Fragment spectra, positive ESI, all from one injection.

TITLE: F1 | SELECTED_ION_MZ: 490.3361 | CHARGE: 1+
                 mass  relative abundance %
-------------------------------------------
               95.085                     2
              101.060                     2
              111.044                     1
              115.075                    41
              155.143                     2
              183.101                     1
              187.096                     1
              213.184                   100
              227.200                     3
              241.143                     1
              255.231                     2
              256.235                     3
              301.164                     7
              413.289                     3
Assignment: Formula candidates: C25H48NO8+, score 0.83. Assuming C25H48NO8+: assigned ions: 301.164 C15H25O6+, 213.184 C13H25O2+, 115.075 C6H11O2+. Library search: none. RT 1214 s.

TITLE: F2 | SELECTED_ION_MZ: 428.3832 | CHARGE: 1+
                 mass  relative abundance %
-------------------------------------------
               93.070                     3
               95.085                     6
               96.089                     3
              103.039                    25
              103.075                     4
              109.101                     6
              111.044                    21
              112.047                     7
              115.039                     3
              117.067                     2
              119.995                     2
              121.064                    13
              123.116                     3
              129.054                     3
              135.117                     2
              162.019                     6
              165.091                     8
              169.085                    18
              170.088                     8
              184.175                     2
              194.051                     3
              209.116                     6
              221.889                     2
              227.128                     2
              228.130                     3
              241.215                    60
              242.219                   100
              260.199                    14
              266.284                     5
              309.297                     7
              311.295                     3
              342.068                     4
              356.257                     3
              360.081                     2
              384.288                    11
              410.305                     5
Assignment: Tentative composition C24H50N3O3+. This scan alone may not settle the call. (p = 0.78). RT 1222 s.
Annotated peaks: 95.085 = C7H11+ | 103.039 = C4H7O3+ | 103.075 = C5H11O2+ | 109.101 = C8H13+ | 111.044 = C6H7O2+ | 121.064 = C8H9O+ | 165.091 = C10H13O2+ | 169.085 = C9H13O3+ | 209.116 = C12H17O3+ | 241.215 = C15H29O2+ | 266.284 = C18H36N+

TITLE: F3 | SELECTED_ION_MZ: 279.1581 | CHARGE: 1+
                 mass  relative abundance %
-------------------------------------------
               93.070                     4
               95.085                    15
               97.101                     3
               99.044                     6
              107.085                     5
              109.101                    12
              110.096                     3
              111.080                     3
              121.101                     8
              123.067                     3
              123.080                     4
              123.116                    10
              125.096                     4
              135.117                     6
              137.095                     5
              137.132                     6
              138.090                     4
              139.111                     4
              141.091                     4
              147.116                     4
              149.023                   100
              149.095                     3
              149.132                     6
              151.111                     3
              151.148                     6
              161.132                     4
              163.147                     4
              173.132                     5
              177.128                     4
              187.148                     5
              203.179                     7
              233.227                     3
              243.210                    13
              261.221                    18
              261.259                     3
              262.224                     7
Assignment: Likely formula C16H22O4 ([M+H]+, ion C16H23O4+). Class: Benzene and substituted derivatives. (p = 0.94). RT 1119 s.
Ranked candidates for C16H22O4 [M+H]+: Dibutyl phthalate, CCCCOC(=O)c1ccccc1C(=O)OCCCC, p=30% | Diisobutyl phthalate, CC(C)COC(=O)c1ccccc1C(=O)OCC(C)C, p=10% | MEHP, CCCCC(CC)COC(=O)c1ccccc1C(=O)O, p=4% | other, p=56%
Annotated peaks: 95.085 = C7H11+ | 99.044 = C5H7O2+ | 107.085 = C8H11+ | 109.101 = C8H13+ | 121.101 = C9H13+ | 123.080 = C8H11O+ | 123.116 = C9H15+ | 135.117 = C10H15+ | 137.095 = C9H13O+ | 137.132 = C10H17+ | 139.111 = C9H15O+ | 141.091 = C8H13O2+ | 147.116 = C11H15+ | 149.023 = C8H5O3+ | 149.132 = C11H17+ | 151.148 = C11H19+ | 173.132 = C13H17+ | 187.148 = C14H19+

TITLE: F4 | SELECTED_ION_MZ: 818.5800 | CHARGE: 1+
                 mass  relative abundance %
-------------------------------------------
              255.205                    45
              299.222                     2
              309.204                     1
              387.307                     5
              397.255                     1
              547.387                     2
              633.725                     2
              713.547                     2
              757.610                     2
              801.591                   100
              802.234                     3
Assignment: Ion formula C40H84NO15+; adduct and structure open. This scan alone may not settle the call. Much of the strong signal is not assigned to this ion. RT 1115 s.

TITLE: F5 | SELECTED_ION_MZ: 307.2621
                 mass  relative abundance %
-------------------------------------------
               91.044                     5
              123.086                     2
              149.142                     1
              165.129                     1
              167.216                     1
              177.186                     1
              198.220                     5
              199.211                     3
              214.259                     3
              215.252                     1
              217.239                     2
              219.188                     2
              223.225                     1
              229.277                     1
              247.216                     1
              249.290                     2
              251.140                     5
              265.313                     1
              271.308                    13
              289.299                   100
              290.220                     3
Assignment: Ion formula C20H35O2+; adduct and structure open. This scan alone may not settle the call. Much of the strong signal is not assigned to this ion. RT 1123 s.

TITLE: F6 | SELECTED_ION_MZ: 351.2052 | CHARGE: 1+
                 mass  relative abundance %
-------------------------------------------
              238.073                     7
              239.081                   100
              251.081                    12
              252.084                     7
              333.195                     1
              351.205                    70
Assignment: Likely formula C22H26N2O2 ([M+H]+, ion C22H27N2O2+). Class: Anthracenes. (p = 0.96). RT 1180 s.
Ranked candidates for C22H26N2O2 [M+H]+: 1-amino-4-(octylamino)anthracene-9,10-dione, CCCCCCCCNc1ccc(N)c2c1C(=O)c1ccccc1C2=O, p=13% | CCCCC(CC)CNc1ccc(N)c2c1C(=O)c1ccccc1C2=O (in silico), p=3% | other, p=84%
Annotated peaks: 239.081 = C14H11N2O2+ | 251.081 = C15H11N2O2+ | 351.205 = C22H27N2O2+ (precursor)

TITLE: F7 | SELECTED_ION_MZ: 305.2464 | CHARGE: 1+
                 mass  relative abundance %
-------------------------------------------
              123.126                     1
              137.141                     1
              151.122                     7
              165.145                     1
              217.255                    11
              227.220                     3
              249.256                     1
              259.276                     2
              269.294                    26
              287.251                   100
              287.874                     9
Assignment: Tentative composition C20H33O2+. Much of the strong signal is not assigned to this ion. RT 1118 s.

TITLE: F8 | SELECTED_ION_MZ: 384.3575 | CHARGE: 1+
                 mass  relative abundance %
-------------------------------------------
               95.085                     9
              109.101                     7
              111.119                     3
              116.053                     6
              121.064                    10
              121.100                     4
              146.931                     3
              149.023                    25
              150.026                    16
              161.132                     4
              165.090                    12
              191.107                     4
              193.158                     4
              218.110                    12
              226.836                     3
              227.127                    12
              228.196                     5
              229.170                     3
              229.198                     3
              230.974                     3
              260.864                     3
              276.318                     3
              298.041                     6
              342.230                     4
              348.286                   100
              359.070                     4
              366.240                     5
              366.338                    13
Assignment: By mass alone: 109.101 C8H13+, 95.085 C7H11+. Formula: undetermined. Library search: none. RT 1179 s.

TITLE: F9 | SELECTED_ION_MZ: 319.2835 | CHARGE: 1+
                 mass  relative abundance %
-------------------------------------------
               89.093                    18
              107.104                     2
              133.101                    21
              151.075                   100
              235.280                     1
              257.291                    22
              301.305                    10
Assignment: Ion formula C18H39O4+; adduct and structure open. This scan alone may not settle the call. RT 1193 s.

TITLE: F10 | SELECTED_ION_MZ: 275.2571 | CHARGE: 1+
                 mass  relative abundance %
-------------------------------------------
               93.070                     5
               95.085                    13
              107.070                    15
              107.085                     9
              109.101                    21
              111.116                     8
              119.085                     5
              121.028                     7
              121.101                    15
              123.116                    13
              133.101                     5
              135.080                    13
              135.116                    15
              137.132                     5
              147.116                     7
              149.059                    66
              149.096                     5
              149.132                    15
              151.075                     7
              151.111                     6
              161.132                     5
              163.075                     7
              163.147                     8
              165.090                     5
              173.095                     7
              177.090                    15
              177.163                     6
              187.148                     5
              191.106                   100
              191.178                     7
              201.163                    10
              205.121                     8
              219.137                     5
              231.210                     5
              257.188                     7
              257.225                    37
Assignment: Tentative composition C16H35O3+. The call may need more than this one scan. RT 1221 s.

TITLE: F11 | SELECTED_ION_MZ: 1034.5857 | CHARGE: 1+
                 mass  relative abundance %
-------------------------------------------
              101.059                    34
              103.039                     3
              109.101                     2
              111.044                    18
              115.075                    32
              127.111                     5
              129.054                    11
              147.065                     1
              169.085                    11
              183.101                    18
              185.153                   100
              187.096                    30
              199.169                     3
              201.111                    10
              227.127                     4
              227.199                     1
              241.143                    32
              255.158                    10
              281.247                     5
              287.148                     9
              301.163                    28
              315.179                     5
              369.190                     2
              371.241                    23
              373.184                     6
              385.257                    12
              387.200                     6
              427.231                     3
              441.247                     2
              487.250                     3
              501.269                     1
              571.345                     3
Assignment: By mass alone: 129.054 C6H9O3+, 127.111 C8H15O+, 115.075 C6H11O2+, 111.044 C6H7O2+, 101.059 C5H9O2+. Formula: undetermined. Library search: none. RT 1195 s.

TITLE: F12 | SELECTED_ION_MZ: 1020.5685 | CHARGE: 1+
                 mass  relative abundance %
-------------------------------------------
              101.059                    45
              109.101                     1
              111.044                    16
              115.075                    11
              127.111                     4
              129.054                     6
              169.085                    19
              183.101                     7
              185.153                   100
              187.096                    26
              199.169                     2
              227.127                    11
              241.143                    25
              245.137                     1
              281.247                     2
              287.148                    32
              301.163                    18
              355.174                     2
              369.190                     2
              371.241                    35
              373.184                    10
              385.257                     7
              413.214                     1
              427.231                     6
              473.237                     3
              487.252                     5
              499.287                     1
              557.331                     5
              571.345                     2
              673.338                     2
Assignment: By mass alone: 129.054 C6H9O3+, 115.075 C6H11O2+, 111.044 C6H7O2+, 101.059 C5H9O2+. Formula: undetermined. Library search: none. RT 1155 s.

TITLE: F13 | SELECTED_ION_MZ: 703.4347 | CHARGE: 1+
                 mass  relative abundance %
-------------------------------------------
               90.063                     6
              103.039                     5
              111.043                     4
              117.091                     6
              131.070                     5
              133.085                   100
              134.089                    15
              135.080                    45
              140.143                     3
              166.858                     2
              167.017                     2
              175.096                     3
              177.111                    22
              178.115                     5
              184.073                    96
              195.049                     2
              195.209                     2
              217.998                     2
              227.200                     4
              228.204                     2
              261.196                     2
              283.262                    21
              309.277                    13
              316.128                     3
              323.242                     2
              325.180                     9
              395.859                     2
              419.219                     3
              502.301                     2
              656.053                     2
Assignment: By mass alone: 135.080 C9H11O+, 133.085 C6H13O3+, 131.070 C6H11O3+, 117.091 C6H13O2+, 103.039 C4H7O3+. Possible markers: 133.085 (polyethylene glycol unit). Formula: undetermined. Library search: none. RT 1120 s.

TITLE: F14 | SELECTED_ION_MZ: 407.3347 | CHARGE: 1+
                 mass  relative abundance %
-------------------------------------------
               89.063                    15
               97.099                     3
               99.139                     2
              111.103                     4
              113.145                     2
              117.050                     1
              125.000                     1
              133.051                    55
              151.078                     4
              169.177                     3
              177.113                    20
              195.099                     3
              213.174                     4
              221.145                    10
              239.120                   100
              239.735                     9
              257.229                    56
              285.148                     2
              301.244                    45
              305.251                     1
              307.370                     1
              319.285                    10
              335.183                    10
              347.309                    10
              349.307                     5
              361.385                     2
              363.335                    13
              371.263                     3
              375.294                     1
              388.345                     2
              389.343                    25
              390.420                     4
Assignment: Ion formula C22H47O6+; adduct and structure open. This scan alone may not settle the call. Much of the strong signal is not assigned to this ion. RT 1155 s.

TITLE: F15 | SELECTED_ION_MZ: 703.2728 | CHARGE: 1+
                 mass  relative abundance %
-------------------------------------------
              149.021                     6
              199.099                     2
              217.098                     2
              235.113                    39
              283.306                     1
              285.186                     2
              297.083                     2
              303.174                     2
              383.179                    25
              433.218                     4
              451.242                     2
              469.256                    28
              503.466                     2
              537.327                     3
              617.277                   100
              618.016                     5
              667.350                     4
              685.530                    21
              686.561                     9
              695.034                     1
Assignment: Formula candidates: C37H43ClF3N2O6+, score 0.84. Top candidate: [M+H]+ of C37H42ClF3N2O6. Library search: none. RT 1186 s.

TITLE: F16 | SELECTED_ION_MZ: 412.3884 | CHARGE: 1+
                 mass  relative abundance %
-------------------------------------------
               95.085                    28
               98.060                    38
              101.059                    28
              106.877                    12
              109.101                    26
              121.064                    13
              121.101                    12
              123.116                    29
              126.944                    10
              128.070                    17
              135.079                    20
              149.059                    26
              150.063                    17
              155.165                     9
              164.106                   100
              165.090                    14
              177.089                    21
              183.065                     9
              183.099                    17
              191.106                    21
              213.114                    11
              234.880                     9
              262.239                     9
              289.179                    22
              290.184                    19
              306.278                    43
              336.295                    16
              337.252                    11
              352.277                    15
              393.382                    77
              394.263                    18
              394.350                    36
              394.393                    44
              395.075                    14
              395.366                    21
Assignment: By mass alone: 128.070 C6H10NO2+, 123.116 C9H15+, 121.101 C9H13+, 109.101 C8H13+, 98.060 C5H8NO+, 95.085 C7H11+. Formula: undetermined. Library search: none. RT 1175 s.

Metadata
Species: Homo sapiens
Acquired on: LTQ Orbitrap Velos
Treatment: icMERS-CoV infection
Time: 0 h
Method: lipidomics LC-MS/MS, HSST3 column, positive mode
Material: primary lung fibroblasts
Project: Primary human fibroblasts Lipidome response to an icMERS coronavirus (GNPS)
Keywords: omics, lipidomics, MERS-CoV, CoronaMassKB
